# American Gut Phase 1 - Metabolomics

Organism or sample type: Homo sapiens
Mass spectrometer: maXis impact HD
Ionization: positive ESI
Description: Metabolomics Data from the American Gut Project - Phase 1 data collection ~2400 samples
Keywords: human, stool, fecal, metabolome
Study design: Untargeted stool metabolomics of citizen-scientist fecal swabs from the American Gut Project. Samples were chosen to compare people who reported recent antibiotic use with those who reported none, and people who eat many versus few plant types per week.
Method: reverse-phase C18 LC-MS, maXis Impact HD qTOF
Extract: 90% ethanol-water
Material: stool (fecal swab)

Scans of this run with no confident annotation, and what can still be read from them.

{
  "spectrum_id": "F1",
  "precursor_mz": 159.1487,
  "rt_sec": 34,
  "peak_list": [[86.060,1,"C4H8NO+ (loss of C4H11N)"],[86.098,16],[97.969,2],[100.078,2],[113.108,2,"C6H13N2+ (loss of C2H6O)"],[128.947,1],[142.122,27,"C8H16NO+ (loss of NH3)"],[143.130,1],[159.150,100,"C8H19N2O+ precursor"]]
}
C8H19N2O+; most likely C8H18N2O as [M+H]+. No structure assigned. This scan alone may not settle the call. Estimated probability 0.90.
Possible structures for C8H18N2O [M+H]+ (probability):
C3:0 Cadaverine, CCC(=O)NCCCCCN 0.18
not listed 0.82

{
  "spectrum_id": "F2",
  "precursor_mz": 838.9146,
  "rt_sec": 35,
  "peak_list": [[301.930,23],[357.958,11,"C6H10Cl2NO12+"],[374.985,65],[411.833,13],[413.810,13],[435.007,12],[449.021,48],[451.820,12],[466.047,13],[466.805,12],[467.793,11,"C12H2Cl6O7+•"],[469.830,16],[500.877,54],[501.883,21],[502.826,12],[520.843,17],[528.872,72],[542.889,24],[548.049,14],[558.846,17],[560.902,23],[575.927,13],[576.866,15],[591.945,12,"C27H15Cl5NO4+"],[602.910,68],[603.914,19],[626.776,25],[639.759,18],[652.972,14,"C27H17Cl4N2O9+ (loss of C4H4Cl2O4)"],[656.780,24],[693.972,19],[730.850,12,"C25H13Cl6O13+ (loss of C6H8N2)"],[803.876,81],[804.886,14,"C31H17Cl6NO12+•"],[821.884,100],[822.891,36,"C30H17Cl6N2O13+ (loss of CH4)"]]
}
Best ion formula, uncertain: C31H21Cl6N2O13+. This ion alone may not settle the call. Estimated probability 0.67.

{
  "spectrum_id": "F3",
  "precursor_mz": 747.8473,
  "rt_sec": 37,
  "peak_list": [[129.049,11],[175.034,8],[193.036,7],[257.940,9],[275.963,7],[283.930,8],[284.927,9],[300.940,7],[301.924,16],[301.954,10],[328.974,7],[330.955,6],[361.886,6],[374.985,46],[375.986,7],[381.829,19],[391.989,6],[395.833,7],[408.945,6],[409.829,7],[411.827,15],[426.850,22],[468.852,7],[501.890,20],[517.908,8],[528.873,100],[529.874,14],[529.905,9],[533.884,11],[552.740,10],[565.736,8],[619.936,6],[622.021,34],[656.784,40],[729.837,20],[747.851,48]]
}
Mass differences fit H2O to 729.837, C3H9NO2 to 656.784. No confident formula. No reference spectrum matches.
